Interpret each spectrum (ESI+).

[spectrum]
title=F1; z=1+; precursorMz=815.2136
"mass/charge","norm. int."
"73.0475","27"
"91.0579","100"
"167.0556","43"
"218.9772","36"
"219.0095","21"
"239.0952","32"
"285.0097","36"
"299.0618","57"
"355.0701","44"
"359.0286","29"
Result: Reads as siloxane background ion. Retention time: 0.3 min.

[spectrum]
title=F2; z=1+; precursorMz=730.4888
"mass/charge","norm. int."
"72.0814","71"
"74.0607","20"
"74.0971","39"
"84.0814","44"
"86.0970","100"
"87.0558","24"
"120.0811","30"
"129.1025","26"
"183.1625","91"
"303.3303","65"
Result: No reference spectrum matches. No formula scored well. Fragments with one fitting formula: 129.1025 C6H13N2O+, 120.0811 C8H10N+, 87.0558 C3H7N2O+, 86.0970 C5H12N+, 84.0814 C5H10N+, 74.0971 C4H12N+, 74.0607 C3H8NO+, 72.0814 C4H10N+. Often a marker: 120.0811 (phenylalanine immonium), 86.0970 (leucine or isoleucine immonium), 84.0814 (lysine or pipecolate immonium); isomers are possible. Retention time: 0.4 min.

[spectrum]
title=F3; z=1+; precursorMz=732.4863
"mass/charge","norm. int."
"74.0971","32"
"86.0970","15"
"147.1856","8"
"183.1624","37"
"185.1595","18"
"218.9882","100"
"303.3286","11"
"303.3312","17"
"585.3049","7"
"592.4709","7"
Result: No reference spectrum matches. No formula scored well. Fragments with one fitting formula: 86.0970 C5H12N+, 74.0971 C4H12N+. Retention time: 0.5 min.

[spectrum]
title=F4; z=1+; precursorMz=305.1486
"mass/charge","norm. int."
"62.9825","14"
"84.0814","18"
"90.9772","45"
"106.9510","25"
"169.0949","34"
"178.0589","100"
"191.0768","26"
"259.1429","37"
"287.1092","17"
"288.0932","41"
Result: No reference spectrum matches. No formula scored well. Precursor loses CH2O2 to 259.1429. Fragments with one fitting formula: 84.0814 C5H10N+. Often a marker: 84.0814 (lysine or pipecolate immonium); isomers are possible. Retention time: 1.3 min.

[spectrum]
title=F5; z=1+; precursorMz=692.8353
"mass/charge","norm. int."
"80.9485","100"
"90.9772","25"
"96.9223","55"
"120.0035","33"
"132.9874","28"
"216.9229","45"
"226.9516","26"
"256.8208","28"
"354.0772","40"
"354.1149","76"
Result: Reads as inorganic or metal-containing ion. Retention time: 1.4 min.

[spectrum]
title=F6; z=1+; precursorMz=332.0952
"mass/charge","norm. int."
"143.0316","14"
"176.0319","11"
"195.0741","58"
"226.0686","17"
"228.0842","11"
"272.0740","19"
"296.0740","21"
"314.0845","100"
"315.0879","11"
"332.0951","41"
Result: [M+Na]+ of C11H19NO9; best candidate, uncertain: N-acetylneuraminate, CC(=O)NC1C(O)CC(O)(C(=O)O)OC1C(O)C(O)CO. Retention time: 1.5 min.

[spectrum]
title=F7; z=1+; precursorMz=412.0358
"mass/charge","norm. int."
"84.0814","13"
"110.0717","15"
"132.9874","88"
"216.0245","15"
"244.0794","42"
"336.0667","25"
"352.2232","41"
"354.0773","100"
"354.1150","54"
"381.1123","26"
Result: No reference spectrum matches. No formula scored well. Fragments with one fitting formula: 110.0717 C5H8N3+, 84.0814 C5H10N+. Retention time: 1.5 min.

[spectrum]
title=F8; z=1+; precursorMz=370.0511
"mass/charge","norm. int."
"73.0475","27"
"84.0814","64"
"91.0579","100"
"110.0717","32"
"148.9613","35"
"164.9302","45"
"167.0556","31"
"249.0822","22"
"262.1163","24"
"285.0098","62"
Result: Composition C11H18KNNaO9+; not identified further. Another ion of the same compound would help confirm this. Some main peaks are unassigned, so the spectrum may be mixed. Retention time: 1.5 min.

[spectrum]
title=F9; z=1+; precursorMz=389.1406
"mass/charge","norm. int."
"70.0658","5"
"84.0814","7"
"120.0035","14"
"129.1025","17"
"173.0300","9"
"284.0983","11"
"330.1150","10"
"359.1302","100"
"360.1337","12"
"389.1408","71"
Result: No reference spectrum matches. No formula scored well. Precursor loses CH2O to 359.1302. Fragments with one fitting formula: 129.1025 C6H13N2O+, 84.0814 C5H10N+. Retention time: 1.6 min.

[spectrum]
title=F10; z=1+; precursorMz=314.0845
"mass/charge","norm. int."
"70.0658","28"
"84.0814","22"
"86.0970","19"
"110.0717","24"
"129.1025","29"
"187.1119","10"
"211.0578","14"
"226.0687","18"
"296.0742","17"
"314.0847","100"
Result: Tentative composition C11H17NNaO8+. A better scan would help confirm this. Retention time: 1.6 min.
Annotated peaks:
  70.0658: C4H8N+
  84.0814: C5H10N+
  86.0970: C5H12N+
  211.0578: C8H12NaO5+ loss of C3H5NO3
  226.0687: C8H13NNaO5+ loss of C3H4O3
  296.0742: C11H15NNaO7+ loss of H2O
  314.0847: C11H17NNaO8+ precursor

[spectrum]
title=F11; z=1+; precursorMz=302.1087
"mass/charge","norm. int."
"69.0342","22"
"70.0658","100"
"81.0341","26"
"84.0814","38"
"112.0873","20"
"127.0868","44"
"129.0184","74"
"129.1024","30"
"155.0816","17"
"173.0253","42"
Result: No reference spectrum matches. No formula scored well. Fragments with one fitting formula: 112.0873 C5H10N3+, 84.0814 C5H10N+, 81.0341 C5H5O+, 70.0658 C4H8N+, 69.0342 C4H5O+. Often a marker: 84.0814 (lysine or pipecolate immonium), 70.0658 (proline immonium); isomers are possible. Retention time: 1.6 min.

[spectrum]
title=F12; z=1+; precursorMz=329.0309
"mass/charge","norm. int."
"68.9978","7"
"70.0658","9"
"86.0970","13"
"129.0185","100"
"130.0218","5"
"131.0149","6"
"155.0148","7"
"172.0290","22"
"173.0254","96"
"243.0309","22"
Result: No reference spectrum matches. No formula scored well. Precursor loses C3H2O3 to 243.0309. Fragments with one fitting formula: 86.0970 C5H12N+, 70.0658 C4H8N+. Retention time: 1.7 min.

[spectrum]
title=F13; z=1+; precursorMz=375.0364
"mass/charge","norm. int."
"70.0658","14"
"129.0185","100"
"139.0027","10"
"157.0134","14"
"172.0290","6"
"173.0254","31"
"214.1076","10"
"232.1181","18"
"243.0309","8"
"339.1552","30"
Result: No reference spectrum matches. No formula scored well. Fragments with one fitting formula: 70.0658 C4H8N+. Retention time: 1.7 min.

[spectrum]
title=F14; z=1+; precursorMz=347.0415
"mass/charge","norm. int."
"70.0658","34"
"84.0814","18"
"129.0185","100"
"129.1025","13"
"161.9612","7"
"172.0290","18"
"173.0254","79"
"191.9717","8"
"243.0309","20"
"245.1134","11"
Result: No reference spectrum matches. No formula scored well. Fragments with one fitting formula: 129.1025 C6H13N2O+, 129.0185 C5H5O4+, 84.0814 C5H10N+, 70.0658 C4H8N+. Often a marker: 84.0814 (lysine or pipecolate immonium), 70.0658 (proline immonium); isomers are possible. Retention time: 1.8 min.

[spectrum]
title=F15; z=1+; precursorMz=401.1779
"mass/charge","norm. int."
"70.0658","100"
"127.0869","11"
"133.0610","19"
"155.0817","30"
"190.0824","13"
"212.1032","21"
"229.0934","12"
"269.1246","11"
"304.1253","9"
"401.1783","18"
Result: Tentative composition C15H25N6O7+. Likely class: Polypeptides. Retention time: 1.9 min.
Annotated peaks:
  70.0658: C4H8N+
  127.0869: C6H11N2O+
  133.0610: C4H9N2O3+
  155.0817: C7H11N2O2+
  190.0824: C6H12N3O4+
  212.1032: C9H14N3O3+ loss of C6H11N3O4
  229.0934: C8H13N4O4+ loss of C7H12N2O3
  269.1246: C11H17N4O4+ loss of C4H8N2O3
  304.1253: C10H18N5O6+ loss of C5H7NO
  401.1783: C15H25N6O7+ precursor
Structure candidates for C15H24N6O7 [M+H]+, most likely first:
  0.10 NCC(=O)N1CCCC1C(=O)NC(CC(N)=O)C(=O)NCC(=O)NCC(=O)O
  0.04 NCC(=O)N1CCCC1C(=O)NC(CC(N)=O)C(=O)NC(CC(N)=O)C(=O)O (in silico)
  0.03 NC(=O)CC(NC(=O)CNC(=O)C1CCCN1)C(=O)NCC(=O)NCC(=O)O (in silico)
  0.83 none of these

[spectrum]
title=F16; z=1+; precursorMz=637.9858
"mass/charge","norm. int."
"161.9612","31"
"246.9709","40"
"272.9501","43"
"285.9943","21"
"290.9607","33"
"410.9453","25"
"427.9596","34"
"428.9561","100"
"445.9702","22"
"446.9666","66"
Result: Reads as inorganic or metal-containing ion. Retention time: 1.9 min.

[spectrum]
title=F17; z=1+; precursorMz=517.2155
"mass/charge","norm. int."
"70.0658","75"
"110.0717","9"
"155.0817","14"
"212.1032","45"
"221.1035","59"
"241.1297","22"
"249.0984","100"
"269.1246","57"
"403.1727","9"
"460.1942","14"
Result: Tentative composition C22H29N8O7+. Another ion of the same compound would help confirm this. Retention time: 1.9 min.
Annotated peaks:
  70.0658: C4H8N+
  110.0717: C5H8N3+
  155.0817: C7H11N2O2+
  212.1032: C9H14N3O3+
  269.1246: C11H17N4O4+
  403.1727: C18H23N6O5+ loss of C4H6N2O2
  460.1942: C20H26N7O6+ loss of C2H3NO

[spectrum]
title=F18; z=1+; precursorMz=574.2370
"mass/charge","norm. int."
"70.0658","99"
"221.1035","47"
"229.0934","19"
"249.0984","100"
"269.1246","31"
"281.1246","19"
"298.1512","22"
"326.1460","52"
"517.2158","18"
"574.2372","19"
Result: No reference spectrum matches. Ranked ion formulas (unconfirmed): C21H41N3O13P+ 0.33. Fragments with one fitting formula: 70.0658 C4H8N+. Often a marker: 70.0658 (proline immonium); isomers are possible. Retention time: 1.9 min.

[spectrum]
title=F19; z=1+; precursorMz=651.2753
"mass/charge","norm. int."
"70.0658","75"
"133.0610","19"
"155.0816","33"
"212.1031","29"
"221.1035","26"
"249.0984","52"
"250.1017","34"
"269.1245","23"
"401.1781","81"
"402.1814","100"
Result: Ion C26H37N10O10+, likely [M+H]+ of C26H36N10O10; structure open. What was isolated is the M+2 isotope of that ion. Retention time: 2.0 min.

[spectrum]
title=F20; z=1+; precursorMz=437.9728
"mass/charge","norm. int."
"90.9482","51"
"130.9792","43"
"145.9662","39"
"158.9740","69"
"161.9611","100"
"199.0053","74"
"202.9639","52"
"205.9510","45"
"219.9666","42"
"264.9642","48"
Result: Reads as inorganic or metal-containing ion. Retention time: 2.0 min.

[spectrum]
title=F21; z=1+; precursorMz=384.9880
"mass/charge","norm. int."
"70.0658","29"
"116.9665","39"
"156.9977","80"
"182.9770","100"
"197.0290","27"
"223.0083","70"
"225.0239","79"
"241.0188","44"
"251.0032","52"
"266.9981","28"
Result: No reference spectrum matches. No formula scored well. Fragments with one fitting formula: 70.0658 C4H8N+. Often a marker: 70.0658 (proline immonium); isomers are possible. Retention time: 2.1 min.

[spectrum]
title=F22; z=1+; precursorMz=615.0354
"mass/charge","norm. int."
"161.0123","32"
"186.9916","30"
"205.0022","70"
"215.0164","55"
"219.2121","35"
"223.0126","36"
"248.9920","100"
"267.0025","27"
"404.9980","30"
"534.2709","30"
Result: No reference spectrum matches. No formula scored well. Retention time: 2.1 min.

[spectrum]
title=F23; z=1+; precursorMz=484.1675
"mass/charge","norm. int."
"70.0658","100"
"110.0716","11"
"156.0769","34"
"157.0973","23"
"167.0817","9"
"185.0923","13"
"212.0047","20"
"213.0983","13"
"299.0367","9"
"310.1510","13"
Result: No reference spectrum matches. Ranked ion formulas (unconfirmed): C19H26N5O10+ 0.19. Fragments with one fitting formula: 167.0817 C8H11N2O2+, 157.0973 C7H13N2O2+, 156.0769 C6H10N3O2+, 110.0716 C5H8N3+, 70.0658 C4H8N+. Often a marker: 70.0658 (proline immonium); isomers are possible. Retention time: 2.3 min.

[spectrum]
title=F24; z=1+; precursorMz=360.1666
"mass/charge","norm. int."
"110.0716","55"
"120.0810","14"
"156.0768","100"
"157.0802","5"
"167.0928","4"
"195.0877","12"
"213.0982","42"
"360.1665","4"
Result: Tentatively NC(Cc1ccccc1)C(=O)NCC(=O)NC(Cc1cnc[nH]1)C(=O)O or a related isomer (C17H21N5O4, [M+H]+). Likely class: Polypeptides. Retention time: 2.3 min.
Annotated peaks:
  110.0716: C5H8N3+
  120.0810: C8H10N+
  156.0768: C6H10N3O2+
  167.0928: C7H11N4O+ loss of C10H11NO3
  195.0877: C8H11N4O2+ loss of C9H11NO2
  213.0982: C8H13N4O3+ loss of C9H9NO
  360.1665: C17H22N5O4+ precursor
Structure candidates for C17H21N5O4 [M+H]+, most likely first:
  0.60 NC(Cc1ccccc1)C(=O)NCC(=O)NC(Cc1cnc[nH]1)C(=O)O
  0.40 none of these

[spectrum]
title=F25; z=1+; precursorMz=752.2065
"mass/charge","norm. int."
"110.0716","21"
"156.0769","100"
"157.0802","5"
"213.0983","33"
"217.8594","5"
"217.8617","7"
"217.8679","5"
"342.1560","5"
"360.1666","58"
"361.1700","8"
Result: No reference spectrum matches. No formula scored well. Fragments with one fitting formula: 156.0769 C6H10N3O2+, 110.0716 C5H8N3+. Often a marker: 110.0716 (histidine immonium); isomers are possible. Retention time: 2.3 min.

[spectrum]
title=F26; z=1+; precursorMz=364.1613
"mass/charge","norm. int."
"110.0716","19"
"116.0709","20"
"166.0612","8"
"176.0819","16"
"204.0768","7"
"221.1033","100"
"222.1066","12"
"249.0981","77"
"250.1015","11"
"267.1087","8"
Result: Likely Pglu-his-pro, O=C1CCC(C(=O)NC(Cc2c[nH]cn2)C(=O)N2CCCC2C(=O)O)N1 or a close isomer (C16H21N5O5, [M+H]+). Retention time: 2.3 min.
Annotated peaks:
  110.0716: C5H8N3+
  116.0709: C5H10NO2+
  166.0612: C7H8N3O2+ loss of C9H14N2O3
  176.0819: C9H10N3O+ loss of C7H12N2O4
  204.0768: C10H10N3O2+ loss of C6H12N2O3
  221.1033: C10H13N4O2+ loss of C6H9NO3
  249.0981: C11H13N4O3+ loss of C5H9NO2
Structure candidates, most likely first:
  0.77 Pglu-his-pro, O=C1CCC(C(=O)NC(Cc2c[nH]cn2)C(=O)N2CCCC2C(=O)O)N1 as [M+H]+
  0.05 NC(CCC(=O)O)C(=O)NC(Cc1cnc[nH]1)C(=O)N1CCCC1C(=O)O as [M+H-H2O]+
  0.18 none of these

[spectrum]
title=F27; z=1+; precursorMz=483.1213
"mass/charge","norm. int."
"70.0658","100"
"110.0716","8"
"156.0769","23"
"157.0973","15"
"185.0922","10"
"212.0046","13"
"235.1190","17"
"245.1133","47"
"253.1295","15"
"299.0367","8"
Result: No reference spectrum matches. Ranked ion formulas (unconfirmed): C16H27N4O9S2+ 0.26. Fragments with one fitting formula: 157.0973 C7H13N2O2+, 156.0769 C6H10N3O2+, 110.0716 C5H8N3+, 70.0658 C4H8N+. Often a marker: 70.0658 (proline immonium); isomers are possible. Retention time: 2.4 min.

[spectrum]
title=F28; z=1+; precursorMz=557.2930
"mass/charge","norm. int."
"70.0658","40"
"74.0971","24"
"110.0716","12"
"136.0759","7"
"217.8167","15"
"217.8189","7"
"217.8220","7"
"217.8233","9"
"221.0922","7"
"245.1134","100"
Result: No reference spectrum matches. No formula scored well. Fragments with one fitting formula: 136.0759 C8H10NO+, 110.0716 C5H8N3+, 74.0971 C4H12N+, 70.0658 C4H8N+. Often a marker: 70.0658 (proline immonium); isomers are possible. Retention time: 2.5 min.

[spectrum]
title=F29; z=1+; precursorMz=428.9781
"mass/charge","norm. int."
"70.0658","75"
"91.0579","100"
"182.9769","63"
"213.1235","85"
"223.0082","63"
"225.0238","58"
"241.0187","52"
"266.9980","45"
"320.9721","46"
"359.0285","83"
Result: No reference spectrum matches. No formula scored well. Fragments with one fitting formula: 70.0658 C4H8N+. Often a marker: 70.0658 (proline immonium); isomers are possible. Retention time: 2.6 min.

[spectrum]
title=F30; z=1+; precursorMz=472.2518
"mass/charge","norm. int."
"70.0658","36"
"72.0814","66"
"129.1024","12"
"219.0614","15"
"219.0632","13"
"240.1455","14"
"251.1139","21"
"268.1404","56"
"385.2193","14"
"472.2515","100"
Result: Tentative composition C19H34N7O7+. Retention time: 2.6 min.
Annotated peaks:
  70.0658: C4H8N+
  72.0814: C4H10N+
  129.1024: C6H13N2O+
  219.0614: C7H11N2O6+
  219.0632: C8H7N6O2+
  472.2515: C19H34N7O7+ precursor

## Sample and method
Organism or sample type: Vipera
Instrument: Q Exactive HF
Preparation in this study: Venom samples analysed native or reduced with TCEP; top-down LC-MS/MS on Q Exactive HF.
Treatment: native (not reduced)
Material: venom
Title: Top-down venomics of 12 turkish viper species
